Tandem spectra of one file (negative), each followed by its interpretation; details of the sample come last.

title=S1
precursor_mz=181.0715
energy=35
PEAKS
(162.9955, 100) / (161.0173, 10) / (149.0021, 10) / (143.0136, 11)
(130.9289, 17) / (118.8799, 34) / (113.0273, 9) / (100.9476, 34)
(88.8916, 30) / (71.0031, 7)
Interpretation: Ion formula probably C6H13O6-. Much of the strong signal is not assigned to this ion. Eluted at 86.9 min.

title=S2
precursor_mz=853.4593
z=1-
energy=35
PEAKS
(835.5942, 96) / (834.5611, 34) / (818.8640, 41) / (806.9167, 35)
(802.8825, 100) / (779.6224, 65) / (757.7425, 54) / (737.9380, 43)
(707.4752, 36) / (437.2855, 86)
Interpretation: Ion formula probably C44H69O16-. Much of the strong signal is not assigned to this ion. Eluted at 86.9 min.

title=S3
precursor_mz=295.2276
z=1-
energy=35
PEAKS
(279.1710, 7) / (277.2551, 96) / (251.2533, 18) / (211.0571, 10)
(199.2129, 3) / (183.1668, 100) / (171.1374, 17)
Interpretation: Ion formula probably C18H31O3-. A better scan would help confirm this. Much of the strong signal is not assigned to this ion. Eluted at 87.1 min.

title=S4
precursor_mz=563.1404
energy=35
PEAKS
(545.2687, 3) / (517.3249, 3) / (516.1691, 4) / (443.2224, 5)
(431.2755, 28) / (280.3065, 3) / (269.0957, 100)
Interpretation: Ion formula C26H27O14-; adduct and structure open. A better scan would help confirm this. The spectrum may be mixed. Eluted at 87.1 min.

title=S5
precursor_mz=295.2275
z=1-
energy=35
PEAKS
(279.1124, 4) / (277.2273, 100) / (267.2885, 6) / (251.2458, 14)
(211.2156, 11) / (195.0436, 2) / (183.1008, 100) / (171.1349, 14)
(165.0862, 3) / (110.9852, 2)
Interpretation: Ion formula probably C18H31O3-. A better scan would help confirm this. Much of the strong signal is not assigned to this ion. Eluted at 87.1 min.

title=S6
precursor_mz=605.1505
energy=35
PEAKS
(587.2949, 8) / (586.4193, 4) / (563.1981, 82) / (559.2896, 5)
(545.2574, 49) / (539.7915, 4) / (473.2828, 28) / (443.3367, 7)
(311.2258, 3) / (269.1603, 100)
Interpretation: Ion formula probably C28H29O15-. A better scan would help confirm this. Much of the strong signal is not assigned to this ion. Eluted at 87.1 min.

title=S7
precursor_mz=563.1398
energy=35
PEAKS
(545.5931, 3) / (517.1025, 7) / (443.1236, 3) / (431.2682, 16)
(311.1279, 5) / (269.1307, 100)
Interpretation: Ion formula C26H27O14-; adduct and structure open. A better scan would help confirm this. Much of the strong signal is not assigned to this ion. The spectrum may be mixed. Eluted at 87.1 min.

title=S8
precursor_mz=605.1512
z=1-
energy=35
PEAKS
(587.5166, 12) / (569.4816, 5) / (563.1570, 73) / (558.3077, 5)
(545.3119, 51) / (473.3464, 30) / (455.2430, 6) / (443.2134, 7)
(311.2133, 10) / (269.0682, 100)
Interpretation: Ion formula probably C28H29O15-. A better scan would help confirm this. Much of the strong signal is not assigned to this ion. Eluted at 87.2 min.

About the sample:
Listed for the study as a whole: Petroselinum crispum, blank sample
MS platform: LTQ-FT (Thermo Fisher Scientific)
This injection: organism: Petroselinum crispum; cultivar: Paramount; tissue: shoot; treatment: cultivation shelf grown, 15N labeled
Project: LC-MS analysis of parsley
